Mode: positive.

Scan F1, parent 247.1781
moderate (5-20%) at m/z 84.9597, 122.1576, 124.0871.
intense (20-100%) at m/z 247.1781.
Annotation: The ion is C13H24N2NaO+. Another ion of the same compound would help confirm this. Retention 4.7 min.

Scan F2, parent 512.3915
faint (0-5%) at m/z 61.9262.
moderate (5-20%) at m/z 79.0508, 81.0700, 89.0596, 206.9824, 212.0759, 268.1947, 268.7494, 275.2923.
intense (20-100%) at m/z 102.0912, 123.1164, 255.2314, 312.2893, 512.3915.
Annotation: Likely formula C29H53NO6 ([M+H]+, ion C29H54NO6+). Retention 6.6 min.
Chance of each structure for C29H53NO6 [M+H]+: CCCCCCCCCCCCCC(=O)OCCN1C(C)(C)CC(OC(=O)CCC(=O)O)CC1(C)C (in silico), p=17%; not listed, p=83%

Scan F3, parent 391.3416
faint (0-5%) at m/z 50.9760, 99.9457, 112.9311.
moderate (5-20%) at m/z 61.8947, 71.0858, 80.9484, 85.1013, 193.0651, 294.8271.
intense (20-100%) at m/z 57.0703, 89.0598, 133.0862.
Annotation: Tentatively 2-[2-[2-(2-tetradecoxyethoxy)ethoxy]ethoxy]ethanol, CCCCCCCCCCCCCCOCCOCCOCCOCCO or a related isomer (C22H46O5, [M+H]+). Likely class: Organooxygen compounds. Retention 8.0 min.
Chance of each structure for C22H46O5 [M+H]+: 2-[2-[2-(2-tetradecoxyethoxy)ethoxy]ethoxy]ethanol, CCCCCCCCCCCCCCOCCOCCOCCOCCO, p=62%; not listed, p=38%

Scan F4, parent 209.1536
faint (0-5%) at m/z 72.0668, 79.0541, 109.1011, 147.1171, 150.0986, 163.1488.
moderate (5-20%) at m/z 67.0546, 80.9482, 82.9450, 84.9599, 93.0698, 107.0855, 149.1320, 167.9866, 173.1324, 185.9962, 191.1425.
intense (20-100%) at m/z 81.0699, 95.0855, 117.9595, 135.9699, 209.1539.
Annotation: Precursor loses 2 H2O to 173.1324. Fragments: 173.1324 C13H17+, 95.0855 C7H11+, 93.0698 C7H9+, 81.0699 C6H9+. The ion is C13H21O2+. Some main peaks are unassigned, so the spectrum may be mixed. Retention 8.2 min.

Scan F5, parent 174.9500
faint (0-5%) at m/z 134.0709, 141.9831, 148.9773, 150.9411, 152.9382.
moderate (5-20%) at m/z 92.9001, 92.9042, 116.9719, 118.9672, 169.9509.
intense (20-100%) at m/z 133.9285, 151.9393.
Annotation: Likely inorganic or metal-containing ion. Retention 11.9 min.

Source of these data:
Instrument: Q Exactive
Run type: blank
Method: C18 positive mode Q Exactive
Project: ONR Primary - Human-Plasma
Keywords: GNPS, metabolomics, sleep, humans
Accession: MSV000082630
